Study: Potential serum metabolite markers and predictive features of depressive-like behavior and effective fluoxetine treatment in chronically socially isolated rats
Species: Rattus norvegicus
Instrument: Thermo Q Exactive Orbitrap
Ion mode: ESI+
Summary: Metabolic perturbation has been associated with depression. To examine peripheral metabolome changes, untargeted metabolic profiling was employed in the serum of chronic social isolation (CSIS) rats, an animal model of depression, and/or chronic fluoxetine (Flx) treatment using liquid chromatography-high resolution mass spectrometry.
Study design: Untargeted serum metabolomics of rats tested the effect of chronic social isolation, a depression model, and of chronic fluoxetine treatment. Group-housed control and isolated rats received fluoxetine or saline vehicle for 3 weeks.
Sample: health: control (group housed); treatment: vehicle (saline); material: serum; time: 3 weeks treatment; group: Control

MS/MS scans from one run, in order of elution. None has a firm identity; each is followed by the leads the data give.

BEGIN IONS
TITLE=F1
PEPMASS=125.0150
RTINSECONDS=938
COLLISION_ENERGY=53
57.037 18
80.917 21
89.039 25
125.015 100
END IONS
Tentative composition C7H6Cl+. This scan alone may not settle the call.

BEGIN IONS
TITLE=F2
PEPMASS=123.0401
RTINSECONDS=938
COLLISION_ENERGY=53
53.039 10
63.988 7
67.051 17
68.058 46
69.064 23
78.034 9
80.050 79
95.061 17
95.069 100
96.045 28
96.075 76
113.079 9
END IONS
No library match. Formula: undetermined. The spectrum may be mixed.

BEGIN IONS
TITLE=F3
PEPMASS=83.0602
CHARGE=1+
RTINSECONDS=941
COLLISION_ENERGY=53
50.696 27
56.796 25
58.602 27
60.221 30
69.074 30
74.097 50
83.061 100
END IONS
Composition C4H7N2+; not identified further. This scan alone may not settle the call. Some main peaks are unassigned, so the spectrum may be mixed.

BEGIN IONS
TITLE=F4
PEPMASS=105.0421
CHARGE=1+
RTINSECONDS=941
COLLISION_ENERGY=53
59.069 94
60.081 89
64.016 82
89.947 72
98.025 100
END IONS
Composition C4H6N2Na+; not identified further. Another ion of the same compound would help confirm this. Some main peaks are unassigned, so the spectrum may be mixed.

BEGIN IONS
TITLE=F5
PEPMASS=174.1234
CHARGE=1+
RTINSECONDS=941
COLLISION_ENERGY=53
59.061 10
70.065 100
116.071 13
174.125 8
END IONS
Tentatively NIO, CC(=N)NCCCC(N)C(=O)O (C7H15N3O2, [M+H]+). Likely class: Carboxylic acids and derivatives. (p = 0.62).
Candidates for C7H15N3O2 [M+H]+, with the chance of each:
- NIO, CC(=N)NCCCC(N)C(=O)O (62%)
- 5-amino-2-(2-aminoethylideneamino)pentanoic acid, NCC=NC(CCCN)C(=O)O (3%)
- none of these (35%)
Peak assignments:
- 174.125 C7H16N3O2+ precursor
- 116.071 C5H10NO2+
- 70.065 C4H8N+
- 59.061 C2H7N2+

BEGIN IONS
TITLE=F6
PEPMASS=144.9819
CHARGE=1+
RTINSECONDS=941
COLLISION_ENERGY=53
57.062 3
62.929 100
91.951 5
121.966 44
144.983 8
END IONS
Reads as inorganic or metal-containing ion. (p = 0.65)

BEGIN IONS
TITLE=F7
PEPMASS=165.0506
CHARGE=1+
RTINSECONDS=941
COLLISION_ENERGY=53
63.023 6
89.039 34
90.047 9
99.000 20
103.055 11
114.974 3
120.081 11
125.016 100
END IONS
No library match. Formula: undetermined.

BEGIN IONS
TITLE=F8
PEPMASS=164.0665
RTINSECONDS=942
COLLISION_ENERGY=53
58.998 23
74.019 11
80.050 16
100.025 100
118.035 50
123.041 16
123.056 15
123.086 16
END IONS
Reads as magnesium adduct ion (MgC6H10N3O+). (p = 0.64)

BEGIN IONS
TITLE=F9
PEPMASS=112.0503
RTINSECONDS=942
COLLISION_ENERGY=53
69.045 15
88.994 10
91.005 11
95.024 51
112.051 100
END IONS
[M+H]+ of C4H5N3O; a weak lead is Cytosine, N=c1ccnc(O)[nH]1 or something close to it. (p = 0.52).
Candidates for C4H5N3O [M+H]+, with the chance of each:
- Cytosine, N=c1ccnc(O)[nH]1 (41%)
- Imexon, NC1=NC(=O)N2CC12 (4%)
- none of these (55%)
Peak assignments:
- 112.051 C4H6N3O+ precursor
- 95.024 C4H3N2O+
- 69.045 C3H5N2+

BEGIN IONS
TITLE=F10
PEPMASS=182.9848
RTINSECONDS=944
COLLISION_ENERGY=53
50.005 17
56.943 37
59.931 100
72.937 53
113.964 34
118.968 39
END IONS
Reads as inorganic or metal-containing ion. (p = 0.80)

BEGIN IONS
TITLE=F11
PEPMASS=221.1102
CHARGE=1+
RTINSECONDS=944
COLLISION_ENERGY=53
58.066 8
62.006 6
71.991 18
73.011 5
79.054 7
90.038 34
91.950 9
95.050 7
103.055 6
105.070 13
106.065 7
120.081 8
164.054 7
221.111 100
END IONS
Tentatively Xylazine, Cc1cccc(C)c1NC1=NCCCS1 (C12H16N2S, [M+H]+). (p = 0.51).
Candidates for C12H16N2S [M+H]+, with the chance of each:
- Xylazine, Cc1cccc(C)c1NC1=NCCCS1 (51%)
- none of these (49%)
Peak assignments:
- 221.111 C12H17N2S+ precursor
- 164.054 C9H10NS+
- 120.081 C8H10N+
- 106.065 C7H8N+
- 105.070 C8H9+
- 103.055 C8H7+
- 90.038 C3H8NS+
- 79.054 C6H7+
- 73.011 C3H5S+
- 71.991 C2H2NS+
- 62.006 CH4NS+
- 58.066 C3H8N+

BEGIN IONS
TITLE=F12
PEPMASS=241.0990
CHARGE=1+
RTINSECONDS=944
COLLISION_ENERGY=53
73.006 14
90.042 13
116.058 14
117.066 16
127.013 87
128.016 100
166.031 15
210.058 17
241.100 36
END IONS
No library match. Formula: undetermined. Mass differences fit CH5N to 210.058.

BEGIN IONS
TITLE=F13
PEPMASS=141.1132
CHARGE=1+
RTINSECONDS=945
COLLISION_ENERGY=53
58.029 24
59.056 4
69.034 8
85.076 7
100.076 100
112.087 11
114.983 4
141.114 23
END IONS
Composition C6H13N4+; not identified further. Some main peaks are unassigned, so the spectrum may be mixed.

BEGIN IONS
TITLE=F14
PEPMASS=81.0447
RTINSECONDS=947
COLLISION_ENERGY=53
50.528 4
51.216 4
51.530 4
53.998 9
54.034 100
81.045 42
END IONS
Ion C4H5N2+, likely [M+H]+ of C4H4N2; structure open. (p = 0.88).
Candidates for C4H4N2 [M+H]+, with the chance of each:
- Pyrimidine, c1cncnc1 (29%)
- Pyridazine, c1ccnnc1 (7%)
- Pyrazine, c1cnccn1 (7%)
- none of these (57%)
Peak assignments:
- 81.045 C4H5N2+ precursor
- 54.034 C3H4N+

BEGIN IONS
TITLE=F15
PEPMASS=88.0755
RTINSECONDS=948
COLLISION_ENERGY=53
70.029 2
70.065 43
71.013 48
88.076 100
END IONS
Ion C4H10NO+, likely [M+H]+ of C4H9NO; structure open.

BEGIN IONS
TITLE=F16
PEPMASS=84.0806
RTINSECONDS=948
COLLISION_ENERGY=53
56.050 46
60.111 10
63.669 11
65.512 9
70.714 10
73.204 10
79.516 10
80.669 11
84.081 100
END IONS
Composition C5H10N+; not identified further. This scan alone may not settle the call. The spectrum may be mixed.

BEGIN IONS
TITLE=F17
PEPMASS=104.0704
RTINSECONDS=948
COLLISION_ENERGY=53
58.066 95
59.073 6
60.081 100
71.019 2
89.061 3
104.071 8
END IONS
Ion C4H10NO2+, likely [M+H]+ of C4H9NO2; structure open. (p = 0.74) The spectrum may be mixed.
Peak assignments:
- 104.071 C4H10NO2+ precursor
- 60.081 C3H10N+
- 58.066 C3H8N+

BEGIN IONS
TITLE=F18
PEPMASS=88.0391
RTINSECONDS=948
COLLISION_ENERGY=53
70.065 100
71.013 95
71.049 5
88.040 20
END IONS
Composition C3H6NO2+; not identified further. The spectrum may be mixed.

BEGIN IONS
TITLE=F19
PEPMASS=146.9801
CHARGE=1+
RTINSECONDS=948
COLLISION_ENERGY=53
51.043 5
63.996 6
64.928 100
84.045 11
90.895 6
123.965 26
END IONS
Reads as inorganic or metal-containing ion. (p = 0.80)

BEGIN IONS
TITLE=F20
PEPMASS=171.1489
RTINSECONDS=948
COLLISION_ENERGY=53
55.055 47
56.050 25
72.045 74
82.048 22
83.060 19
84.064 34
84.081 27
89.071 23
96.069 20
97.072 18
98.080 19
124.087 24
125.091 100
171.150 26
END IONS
Tentative composition C9H19N2O+. The spectrum may be mixed.

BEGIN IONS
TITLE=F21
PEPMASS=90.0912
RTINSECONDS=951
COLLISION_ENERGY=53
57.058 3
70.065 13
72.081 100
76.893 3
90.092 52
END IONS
Tentatively Dimethylethanolamine, CN(C)CCO (C4H11NO, [M+H]+). (p = 0.58) The spectrum may be mixed.
Candidates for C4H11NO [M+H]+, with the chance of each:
- Dimethylethanolamine, CN(C)CCO (58%)
- none of these (42%)
Peak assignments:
- 90.092 C4H12NO+ precursor
- 72.081 C4H10N+

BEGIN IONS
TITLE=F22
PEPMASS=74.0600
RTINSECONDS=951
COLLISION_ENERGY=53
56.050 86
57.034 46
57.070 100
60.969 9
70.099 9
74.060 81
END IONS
Tentative composition C3H8NO+. This scan alone may not settle the call. (p = 0.87) The spectrum may be mixed.
Candidates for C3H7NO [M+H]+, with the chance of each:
- 2-aminoprop-2-en-1-ol, C=C(N)CO (12%)
- N-Methylacetamide, CNC(C)=O (9%)
- Propanamide, CCC(N)=O (7%)
- 3-aminoprop-2-en-1-ol, NC=CCO (6%)
- Aminoacetone, CC(=O)CN (6%)
- none of these (60%)
Peak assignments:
- 74.060 C3H8NO+ precursor
- 57.034 C3H5O+
- 56.050 C3H6N+

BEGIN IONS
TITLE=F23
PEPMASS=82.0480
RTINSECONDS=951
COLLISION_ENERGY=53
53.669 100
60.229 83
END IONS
Composition C4H5N2+; not identified further. The selected precursor is its M+1 isotope peak.

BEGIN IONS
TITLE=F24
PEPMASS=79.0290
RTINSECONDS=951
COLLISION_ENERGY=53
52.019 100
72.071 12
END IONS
Ion C4H3N2+, likely [M+H]+ of C4H2N2; structure open. This scan alone may not settle the call. (p = 0.73).
Candidates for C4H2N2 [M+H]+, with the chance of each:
- fumaronitrile, N#CC=CC#N (10%)
- 2,6-diazabicyclo[2.2.0]hexa-1(6),2,4-triene, c1nc2ncc1-2 (3%)
- none of these (87%)
Peak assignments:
- 52.019 C3H2N+

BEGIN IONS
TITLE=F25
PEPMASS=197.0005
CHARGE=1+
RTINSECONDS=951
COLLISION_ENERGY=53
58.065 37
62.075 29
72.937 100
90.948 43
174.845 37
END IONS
Reads as inorganic or metal-containing ion. (p = 0.65)

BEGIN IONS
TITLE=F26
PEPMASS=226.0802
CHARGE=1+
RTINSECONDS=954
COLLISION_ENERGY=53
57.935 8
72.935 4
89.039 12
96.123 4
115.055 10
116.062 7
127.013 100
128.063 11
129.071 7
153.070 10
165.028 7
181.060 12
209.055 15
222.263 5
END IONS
Composition C12H15ClNO+; not identified further. The selected precursor is its M+2 isotope peak.

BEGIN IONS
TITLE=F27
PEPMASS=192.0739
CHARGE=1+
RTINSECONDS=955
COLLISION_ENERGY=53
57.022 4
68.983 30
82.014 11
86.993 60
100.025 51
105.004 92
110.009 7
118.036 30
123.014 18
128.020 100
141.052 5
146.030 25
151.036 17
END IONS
Composition C7H11N3NaO2+; not identified further. Another ion of the same compound would help confirm this. Some main peaks are unassigned, so the spectrum may be mixed.

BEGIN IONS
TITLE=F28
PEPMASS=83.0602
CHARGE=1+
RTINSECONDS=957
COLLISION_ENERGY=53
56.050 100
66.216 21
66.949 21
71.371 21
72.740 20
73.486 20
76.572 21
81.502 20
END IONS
Composition C4H7N2+; not identified further. This scan alone may not settle the call. Some main peaks are unassigned, so the spectrum may be mixed.

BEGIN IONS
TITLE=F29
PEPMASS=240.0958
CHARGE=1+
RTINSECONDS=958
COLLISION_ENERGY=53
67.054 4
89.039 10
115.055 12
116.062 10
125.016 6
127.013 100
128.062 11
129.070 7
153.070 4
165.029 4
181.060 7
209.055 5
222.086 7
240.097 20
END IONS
Composition C13H17ClNO+; not identified further. The selected precursor is its M+2 isotope peak.
